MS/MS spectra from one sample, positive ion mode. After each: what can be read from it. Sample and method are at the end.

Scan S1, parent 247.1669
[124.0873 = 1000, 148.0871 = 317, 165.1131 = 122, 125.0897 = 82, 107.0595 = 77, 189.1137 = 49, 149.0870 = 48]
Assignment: Best ion formula, uncertain: C12H19N6+. Elutes at 14.2 min.
Peak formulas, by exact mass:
  189.1137: C10H13N4+ (loss of C2H6N2)
  165.1131: C8H13N4+ (loss of C4H6N2)
  148.0871: C8H10N3+ (loss of C4H9N3)
  124.0873: C6H10N3+
  107.0595: C6H7N2+

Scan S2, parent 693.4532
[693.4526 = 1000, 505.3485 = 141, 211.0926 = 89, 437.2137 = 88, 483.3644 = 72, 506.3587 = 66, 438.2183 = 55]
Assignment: Best ion formula, uncertain: C37H66NaO10+. Elutes at 11.0 min.
Peak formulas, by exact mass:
  693.4526: C37H66NaO10+ precursor
  437.2137: C21H34NaO8+
  211.0926: C9H16NaO4+

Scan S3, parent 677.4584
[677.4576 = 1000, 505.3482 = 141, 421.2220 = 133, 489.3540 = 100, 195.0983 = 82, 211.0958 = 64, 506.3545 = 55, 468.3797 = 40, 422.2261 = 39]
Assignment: Best ion formula, uncertain: C37H66NaO9+. Elutes at 11.5 min.
Peak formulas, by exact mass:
  677.4576: C37H66NaO9+ precursor
  421.2220: C21H34NaO7+
  195.0983: C9H16NaO3+

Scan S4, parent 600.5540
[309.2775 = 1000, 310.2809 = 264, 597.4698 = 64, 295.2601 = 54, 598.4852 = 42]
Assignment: Best ion formula, uncertain: C36H74NO5+. Elutes at 12.5 min.
Peak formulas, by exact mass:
  309.2775: C20H37O2+
  295.2601: C19H35O2+

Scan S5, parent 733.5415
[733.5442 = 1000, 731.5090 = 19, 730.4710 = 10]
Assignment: Best ion formula, uncertain: C38H78NaO11+. Another ion of the same compound would help confirm this. Elutes at 11.3 min.

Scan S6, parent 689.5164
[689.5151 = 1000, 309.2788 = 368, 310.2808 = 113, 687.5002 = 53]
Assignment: Tentatively CCCCCCC=CCCCCCCCC(=O)OC(COC(=O)CCCCCCCCCCCCCCC)COP(=O)(O)OCCC or a related isomer (C38H73O8P, [M+H]+). This scan alone may not settle the call. Elutes at 11.4 min.
Peak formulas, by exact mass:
  689.5151: C38H74O8P+ precursor
  309.2788: C20H37O2+
Ranked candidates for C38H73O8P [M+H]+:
  CCCCCCC=CCCCCCCCC(=O)OC(COC(=O)CCCCCCCCCCCCCCC)COP(=O)(O)OCCC, p=0.51
  other, p=0.49

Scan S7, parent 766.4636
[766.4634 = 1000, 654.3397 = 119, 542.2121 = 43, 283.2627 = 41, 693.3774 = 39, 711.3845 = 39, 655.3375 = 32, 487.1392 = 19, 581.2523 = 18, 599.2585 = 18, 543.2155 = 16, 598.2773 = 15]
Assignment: [M+H]+ of C44H59N7O5; best candidate, uncertain: Iscotrizinol, CCCCC(CC)COC(=O)c1ccc(Nc2nc(Nc3ccc(C(=O)NC(C)(C)C)cc3)nc(Nc3ccc(C(=O)OCC(CC)CCCC)cc3)n2)cc1. Elutes at 11.8 min.
Peak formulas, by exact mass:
  766.4634: C44H60N7O5+ precursor
  693.3774: C40H49N6O5+ (loss of C4H11N)
  654.3397: C36H44N7O5+
  598.2773: C32H36N7O5+
  581.2523: C32H33N6O5+
  542.2121: C28H28N7O5+
Ranked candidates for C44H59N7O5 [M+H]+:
  Iscotrizinol, CCCCC(CC)COC(=O)c1ccc(Nc2nc(Nc3ccc(C(=O)NC(C)(C)C)cc3)nc(Nc3ccc(C(=O)OCC(CC)CCCC)cc3)n2)cc1, p=0.68
  CCCCNC(=O)c1ccc(Nc2nc(Nc3ccc(C(=O)OCC(CC)CCCC)cc3)nc(Nc3ccc(C(=O)OCC(CC)CCCC)cc3)n2)cc1, p=0.05
  other, p=0.27

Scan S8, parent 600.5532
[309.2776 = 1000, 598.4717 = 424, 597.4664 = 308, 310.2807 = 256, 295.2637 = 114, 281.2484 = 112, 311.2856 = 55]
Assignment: Best ion formula, uncertain: C36H74NO5+. Elutes at 12.5 min.
Peak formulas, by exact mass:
  309.2776: C20H37O2+
  295.2637: C19H35O2+
  281.2484: C18H33O2+

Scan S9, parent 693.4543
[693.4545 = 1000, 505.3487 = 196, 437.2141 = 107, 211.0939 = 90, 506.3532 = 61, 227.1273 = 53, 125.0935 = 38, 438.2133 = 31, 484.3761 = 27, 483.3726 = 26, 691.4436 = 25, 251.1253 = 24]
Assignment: Best ion formula, uncertain: C37H66NaO10+. Elutes at 11.0 min.
Peak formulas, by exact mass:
  693.4545: C37H66NaO10+ precursor
  483.3726: C28H51O6+
  437.2141: C21H34NaO8+
  125.0935: C6H14NaO+

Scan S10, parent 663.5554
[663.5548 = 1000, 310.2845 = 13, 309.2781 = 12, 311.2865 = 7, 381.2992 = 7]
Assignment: Best ion formula, uncertain: C41H75O6+. Elutes at 13.1 min.
Peak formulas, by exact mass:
  663.5548: C41H75O6+ precursor
  381.2992: C23H41O4+
  309.2781: C20H37O2+

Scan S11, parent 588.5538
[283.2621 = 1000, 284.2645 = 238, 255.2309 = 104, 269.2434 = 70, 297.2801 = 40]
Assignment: Likely formula C35H70O5 ([M+NH4]+, ion C35H74NO5+). Elutes at 13.4 min.
Peak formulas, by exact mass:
  283.2621: C18H35O2+
  255.2309: C16H31O2+
Ranked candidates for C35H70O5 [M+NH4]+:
  2-[2-(2-tridecoxyethoxy)ethoxy]ethyl hexadecanoate, CCCCCCCCCCCCCCCC(=O)OCCOCCOCCOCCCCCCCCCCCCC, p=0.43
  other, p=0.57

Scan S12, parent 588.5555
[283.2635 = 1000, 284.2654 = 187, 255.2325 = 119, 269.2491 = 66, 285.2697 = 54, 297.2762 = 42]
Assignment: Tentatively the lipid MG 32:0;O (C35H70O5, [M+NH4]+). Elutes at 13.3 min.
Peak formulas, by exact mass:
  297.2762: C19H37O2+
  283.2635: C18H35O2+
  269.2491: C17H33O2+
  255.2325: C16H31O2+

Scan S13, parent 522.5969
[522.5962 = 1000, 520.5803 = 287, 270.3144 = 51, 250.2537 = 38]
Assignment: Ion formula C36H76N+; adduct and structure open. Elutes at 13.1 min.

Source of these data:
Organism listed for the study: Homo sapiens
Mass spectrometer: maXis
Sample: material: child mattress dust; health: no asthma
Dataset: Mattress Dust
Tags: asthma
